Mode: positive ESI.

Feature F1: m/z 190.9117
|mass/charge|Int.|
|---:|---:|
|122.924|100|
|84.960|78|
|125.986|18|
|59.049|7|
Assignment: Likely inorganic or metal-containing ion. Retention 65 s.

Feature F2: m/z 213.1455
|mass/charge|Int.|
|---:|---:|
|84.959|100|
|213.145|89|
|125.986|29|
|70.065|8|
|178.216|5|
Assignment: Likely inorganic or metal-containing ion. A better scan would help confirm this. Retention 71 s.

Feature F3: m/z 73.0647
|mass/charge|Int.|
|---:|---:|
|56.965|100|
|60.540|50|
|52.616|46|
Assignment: The ion is C4H9O+. A better scan would help confirm this. Retention 71 s.

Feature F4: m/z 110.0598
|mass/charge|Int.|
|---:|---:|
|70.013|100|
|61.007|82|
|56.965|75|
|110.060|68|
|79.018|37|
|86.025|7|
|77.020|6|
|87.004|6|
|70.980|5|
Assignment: Tentative composition C6H8NO+. May be an in-source fragment. Retention 71 s.

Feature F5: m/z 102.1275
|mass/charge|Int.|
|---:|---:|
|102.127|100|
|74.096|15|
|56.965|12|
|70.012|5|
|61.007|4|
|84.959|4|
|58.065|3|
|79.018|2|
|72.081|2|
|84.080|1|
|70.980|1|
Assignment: Tentatively Triethylamine, CCN(CC)CC (C6H15N, [M+H]+). Retention 72 s.

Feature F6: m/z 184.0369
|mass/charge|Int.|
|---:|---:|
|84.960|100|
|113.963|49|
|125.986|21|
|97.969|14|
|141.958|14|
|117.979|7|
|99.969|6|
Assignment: The ion is C6H11KNO3+. Another ion of the same compound would help confirm this. Much of the strong signal is not assigned to this ion. Retention 73 s.

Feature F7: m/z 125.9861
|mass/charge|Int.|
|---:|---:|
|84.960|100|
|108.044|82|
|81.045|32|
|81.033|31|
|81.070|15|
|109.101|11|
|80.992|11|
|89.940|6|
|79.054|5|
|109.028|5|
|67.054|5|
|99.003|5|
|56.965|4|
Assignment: Likely inorganic or metal-containing ion. A better scan would help confirm this. Retention 76 s.

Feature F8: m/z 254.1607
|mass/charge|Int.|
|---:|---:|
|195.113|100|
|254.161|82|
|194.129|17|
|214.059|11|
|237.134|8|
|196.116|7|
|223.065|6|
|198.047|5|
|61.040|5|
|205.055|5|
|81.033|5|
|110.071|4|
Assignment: Tentatively Verpacamide A, NC(N)=NCCCC1NC(=O)C2CCCN2C1=O or a related isomer (C11H19N5O2, [M+H]+). Likely class: Carboxylic acids and derivatives. Retention 80 s.
Annotated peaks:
- 254.161 precursor
- 237.134 C11H17N4O2+ (loss of NH3)
- 195.113 C10H15N2O2+ (loss of CH5N3)
- 194.129 C10H16N3O+ (loss of CH4N2O)
- 110.071 C5H8N3+
- 81.033 C5H5O+
Possible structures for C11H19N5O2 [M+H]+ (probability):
- Verpacamide A, NC(N)=NCCCC1NC(=O)C2CCCN2C1=O: 0.57
- not listed: 0.43

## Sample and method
Organisms in the study include: Aspergillaceae sp., Meruliaceae sp.
Acquired on: Q Exactive Plus
Preparation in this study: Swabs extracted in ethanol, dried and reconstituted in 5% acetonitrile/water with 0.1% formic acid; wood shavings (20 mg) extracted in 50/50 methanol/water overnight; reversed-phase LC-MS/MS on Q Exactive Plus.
Extract: 50/50 methanol/water
Material: unwetted wood shavings
Data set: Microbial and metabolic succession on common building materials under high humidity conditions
